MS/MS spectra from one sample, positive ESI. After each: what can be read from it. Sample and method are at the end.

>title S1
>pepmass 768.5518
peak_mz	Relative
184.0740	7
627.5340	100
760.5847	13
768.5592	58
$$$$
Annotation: Tentative composition C43H79NO8P+. Class: Glycerophospholipids. Confidence 0.90. tR 403 s.
Assigned peaks: 184.0740 C5H15NO4P+; 627.5340 C41H71O4+ (loss of C2H8NO4P); 768.5592 precursor

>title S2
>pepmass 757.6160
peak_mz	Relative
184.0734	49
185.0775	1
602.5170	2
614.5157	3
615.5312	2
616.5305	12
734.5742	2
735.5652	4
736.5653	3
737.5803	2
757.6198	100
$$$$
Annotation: Tentatively the lipid SM 38:2;O2 (C43H85N2O6P, [M+H]+). A better scan would help confirm this. Confidence 0.68. tR 405 s.
Assigned peaks: 184.0734 C5H15NO4P+; 757.6198 precursor

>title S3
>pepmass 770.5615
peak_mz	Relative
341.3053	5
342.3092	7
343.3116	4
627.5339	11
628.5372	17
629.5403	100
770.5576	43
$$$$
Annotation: Probably PE 38:4, C43H78NO8P, as [M+H]+. The selected precursor is its M+2 isotope peak. Confidence 0.78. tR 424 s.

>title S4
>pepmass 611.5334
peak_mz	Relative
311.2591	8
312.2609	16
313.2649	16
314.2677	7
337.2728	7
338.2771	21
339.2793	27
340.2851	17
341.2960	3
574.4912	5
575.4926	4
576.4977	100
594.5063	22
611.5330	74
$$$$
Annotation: Mass differences fit NH3 to 594.5063, H2O + NH3 to 576.4977. Formula: undetermined. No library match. tR 428 s.

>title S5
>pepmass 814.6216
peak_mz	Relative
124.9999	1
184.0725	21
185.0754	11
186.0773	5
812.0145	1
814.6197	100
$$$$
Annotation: Probably PC 38:3, C46H86NO8P, as [M+H]+. The selected precursor is its M+2 isotope peak. Confidence 0.75. tR 434 s.

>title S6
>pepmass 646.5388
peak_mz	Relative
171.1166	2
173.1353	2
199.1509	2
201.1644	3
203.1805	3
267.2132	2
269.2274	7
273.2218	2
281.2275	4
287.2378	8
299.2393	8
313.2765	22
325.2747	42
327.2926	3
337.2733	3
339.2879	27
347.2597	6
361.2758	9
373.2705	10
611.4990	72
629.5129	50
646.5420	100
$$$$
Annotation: Tentative composition C40H72NO5+. Confidence 0.82. tR 441 s.
Assigned peaks: 203.1805 C15H23+; 269.2274 C20H29+; 281.2275 C21H29+; 287.2378 C20H31O+; 299.2393 C21H31O+; 325.2747 C20H37O3+; 339.2879 C21H39O3+; 347.2597 C22H35O3+; 361.2758 C23H37O3+; 629.5129 C40H69O5+ (loss of NH3); 646.5420 precursor

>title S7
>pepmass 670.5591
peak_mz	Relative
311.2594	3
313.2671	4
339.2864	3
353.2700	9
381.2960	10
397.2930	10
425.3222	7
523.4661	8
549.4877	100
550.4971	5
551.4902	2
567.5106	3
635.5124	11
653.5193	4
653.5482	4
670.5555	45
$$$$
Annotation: Tentative composition C39H76NO7+. tR 444 s.
Assigned peaks: 353.2700 C21H37O4+; 549.4877 C35H65O4+ (loss of C4H11NO3); 670.5555 precursor

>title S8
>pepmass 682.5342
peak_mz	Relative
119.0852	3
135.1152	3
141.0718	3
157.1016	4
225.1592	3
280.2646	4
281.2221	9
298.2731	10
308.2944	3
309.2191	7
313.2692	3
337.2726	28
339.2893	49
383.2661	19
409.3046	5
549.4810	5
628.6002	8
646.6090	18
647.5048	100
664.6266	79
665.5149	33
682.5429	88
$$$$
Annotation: Tentative composition C41H73NNaO5+. Another ion of the same compound would help confirm this. Confidence 0.86. tR 444 s.
Assigned peaks: 280.2646 C18H34NO+; 298.2731 C18H36NO2+; 309.2191 C20H30NaO+; 665.5149 C41H70NaO5+ (loss of NH3); 682.5429 precursor

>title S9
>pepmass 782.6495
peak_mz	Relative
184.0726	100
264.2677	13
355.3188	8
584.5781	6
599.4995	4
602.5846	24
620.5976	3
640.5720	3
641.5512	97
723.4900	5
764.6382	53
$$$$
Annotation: Mass differences fit H2O to 764.6382, C6H12O6 to 602.5846. Formula: undetermined. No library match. tR 444 s.

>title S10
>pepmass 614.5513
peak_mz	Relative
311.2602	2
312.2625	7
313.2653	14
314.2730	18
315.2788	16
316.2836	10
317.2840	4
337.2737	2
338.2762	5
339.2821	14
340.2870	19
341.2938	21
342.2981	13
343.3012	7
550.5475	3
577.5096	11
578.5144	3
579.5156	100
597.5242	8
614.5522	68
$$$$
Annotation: Probably Cer 38:2;O2, C38H73NO3, as [M+Na]+. Another ion of the same compound would help confirm this. Confidence 0.82. tR 451 s.
Assigned peaks: 316.2836 C18H38NO3+; 340.2870 C20H38NO3+; 597.5242 C38H70NaO3+ (loss of NH3); 614.5522 precursor

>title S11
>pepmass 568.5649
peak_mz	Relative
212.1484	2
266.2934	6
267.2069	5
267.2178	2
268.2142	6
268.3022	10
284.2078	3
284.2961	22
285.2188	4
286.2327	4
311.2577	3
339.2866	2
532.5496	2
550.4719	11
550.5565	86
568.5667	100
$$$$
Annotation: Likely inorganic or metal-containing ion. Confidence 0.80. tR 458 s.

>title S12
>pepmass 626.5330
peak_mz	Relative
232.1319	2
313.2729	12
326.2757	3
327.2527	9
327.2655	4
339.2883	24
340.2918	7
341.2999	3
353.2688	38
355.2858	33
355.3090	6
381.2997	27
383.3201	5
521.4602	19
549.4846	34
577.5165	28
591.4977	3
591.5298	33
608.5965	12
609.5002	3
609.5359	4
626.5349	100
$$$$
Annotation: Tentative composition C37H72NO6+. Class: Glycerolipids. Confidence 0.89. tR 474 s.
Assigned peaks: 313.2729 C19H37O3+; 327.2527 C19H35O4+; 339.2883 C21H39O3+; 353.2688 C21H37O4+; 355.2858 C21H39O4+; 381.2997 C23H41O4+; 591.4977 C37H67O5+ (loss of H2O + NH3); 626.5349 precursor

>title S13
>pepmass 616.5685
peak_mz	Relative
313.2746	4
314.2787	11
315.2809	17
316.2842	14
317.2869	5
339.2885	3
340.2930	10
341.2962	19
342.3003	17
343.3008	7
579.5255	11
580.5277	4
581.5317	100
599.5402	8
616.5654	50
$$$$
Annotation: Mass differences fit H2O + NH3 to 581.5317. Tentative formulas, best first: C40H74NO3+ (53% of fragment height). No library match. tR 476 s.

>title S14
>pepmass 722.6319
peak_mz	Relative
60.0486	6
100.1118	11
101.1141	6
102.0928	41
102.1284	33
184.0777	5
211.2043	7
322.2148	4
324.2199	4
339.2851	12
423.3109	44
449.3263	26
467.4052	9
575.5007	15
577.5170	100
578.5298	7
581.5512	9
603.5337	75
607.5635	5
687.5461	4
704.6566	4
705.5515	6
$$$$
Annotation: Tentative composition C44H84NO6+. Confidence 0.55. tR 482 s.
Assigned peaks: 324.2199 C18H30NO4+; 423.3109 C25H43O5+; 577.5170 C37H69O4+ (loss of C7H15NO2); 581.5512 C37H73O4+ (loss of C7H11NO2); 603.5337 C39H71O4+ (loss of C5H13NO2); 607.5635 C39H75O4+ (loss of C5H9NO2)

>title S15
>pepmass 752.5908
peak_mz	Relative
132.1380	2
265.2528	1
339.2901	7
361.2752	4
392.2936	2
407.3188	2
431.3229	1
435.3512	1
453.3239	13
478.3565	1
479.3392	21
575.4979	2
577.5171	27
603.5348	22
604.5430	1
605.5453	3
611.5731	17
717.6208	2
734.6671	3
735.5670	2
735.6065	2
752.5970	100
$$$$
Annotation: Mass differences fit C2H8NO4P to 611.5731. Fragments with one fitting formula: 132.1380 C7H18NO+. Tentative formulas, best first: C44H83NO6P+ (90% of fragment height). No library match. tR 483 s.

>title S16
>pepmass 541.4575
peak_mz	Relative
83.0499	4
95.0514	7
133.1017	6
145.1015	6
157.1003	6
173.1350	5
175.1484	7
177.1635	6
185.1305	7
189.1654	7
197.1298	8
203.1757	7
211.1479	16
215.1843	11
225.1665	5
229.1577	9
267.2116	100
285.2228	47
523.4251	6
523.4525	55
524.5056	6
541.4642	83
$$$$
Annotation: Tentative composition C36H61O3+. Confidence 0.54. tR 488 s.
Assigned peaks: 83.0499 C5H7O+; 133.1017 C10H13+; 145.1015 C11H13+; 175.1484 C13H19+; 177.1635 C13H21+; 189.1654 C14H21+; 211.1479 C16H19+; 229.1577 C16H21O+; 267.2116 C20H27+; 285.2228 C20H29O+; 523.4525 C36H59O2+ (loss of H2O); 541.4642 precursor

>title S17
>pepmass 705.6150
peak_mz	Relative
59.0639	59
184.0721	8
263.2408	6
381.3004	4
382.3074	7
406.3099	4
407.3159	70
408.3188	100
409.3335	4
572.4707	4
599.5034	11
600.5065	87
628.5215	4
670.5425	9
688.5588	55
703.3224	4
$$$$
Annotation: Composition C43H81N2O5+; not identified further. Another ion of the same compound would help confirm this. tR 490 s.

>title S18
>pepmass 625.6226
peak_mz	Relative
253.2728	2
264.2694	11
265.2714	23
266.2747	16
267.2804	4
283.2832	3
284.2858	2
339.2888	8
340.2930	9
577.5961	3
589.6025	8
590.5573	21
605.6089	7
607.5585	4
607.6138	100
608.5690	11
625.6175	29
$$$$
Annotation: Tentatively the lipid Cer 39:1;O2 (C39H77NO3, [M+NH4]+). Confidence 0.58. tR 507 s.
Assigned peaks: 264.2694 C18H34N+; 339.2888 C21H39O3+; 589.6025 C39H77N2O+ (loss of 2 H2O); 607.6138 C39H79N2O2+ (loss of H2O)

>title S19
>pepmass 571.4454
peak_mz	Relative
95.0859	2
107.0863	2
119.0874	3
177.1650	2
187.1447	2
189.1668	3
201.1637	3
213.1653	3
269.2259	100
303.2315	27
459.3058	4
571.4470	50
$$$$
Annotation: [M+Na]+ of C38H60O2; probably VAE 18:2, CCCCCC=CCC=CCCCCCCCC(=O)OCC=C(C)C=CC=C(C)C=CC1=C(C)CCCC1(C)C or a near isomer. Class: Fatty Acyls. Confidence 0.77. tR 525 s.
Structure candidates for C38H60O2 [M+Na]+, most likely first: 77% VAE 18:2, CCCCCC=CCC=CCCCCCCCC(=O)OCC=C(C)C=CC=C(C)C=CC1=C(C)CCCC1(C)C; 3% CCCCCC=CCC=CCCCCCCC(CC=C(C)C=CC=C(C)C=CC1=C(C)CCCC1(C)C)C(=O)O; 20% something else

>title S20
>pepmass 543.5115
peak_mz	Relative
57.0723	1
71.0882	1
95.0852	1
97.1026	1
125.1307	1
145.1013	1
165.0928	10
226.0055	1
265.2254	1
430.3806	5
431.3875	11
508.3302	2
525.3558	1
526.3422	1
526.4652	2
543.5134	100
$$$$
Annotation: Fragments with one fitting formula: 145.1013 C11H13+, 95.0852 C7H11+. Formula: undetermined. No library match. tR 527 s.

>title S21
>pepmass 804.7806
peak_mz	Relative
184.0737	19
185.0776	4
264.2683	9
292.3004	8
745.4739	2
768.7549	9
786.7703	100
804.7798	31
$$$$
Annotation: Ion C52H102NO4+, likely [M+H]+ of C52H101NO4; structure open. Confidence 0.79. tR 528 s.
Assigned peaks: 184.0737 C9H12O4+•; 264.2683 C18H34N+; 292.3004 C20H38N+; 786.7703 C52H100NO3+ (loss of H2O); 804.7798 precursor

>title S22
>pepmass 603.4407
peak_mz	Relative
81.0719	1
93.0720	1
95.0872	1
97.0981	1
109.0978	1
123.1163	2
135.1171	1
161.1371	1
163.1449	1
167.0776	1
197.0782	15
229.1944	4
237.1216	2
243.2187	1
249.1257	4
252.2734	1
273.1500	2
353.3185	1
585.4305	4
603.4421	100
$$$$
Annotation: Mass differences fit H2O to 585.4305. Fragments with one fitting formula: 135.1171 C10H15+. Formula: undetermined. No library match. tR 529 s.

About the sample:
Organism or sample type: Mus musculus
Material: liver tissue (pooled)
Treatment: 5% ethanol diet, 10 days
Genotype: control (shLacz adenovirus)
Method: positive mode
Data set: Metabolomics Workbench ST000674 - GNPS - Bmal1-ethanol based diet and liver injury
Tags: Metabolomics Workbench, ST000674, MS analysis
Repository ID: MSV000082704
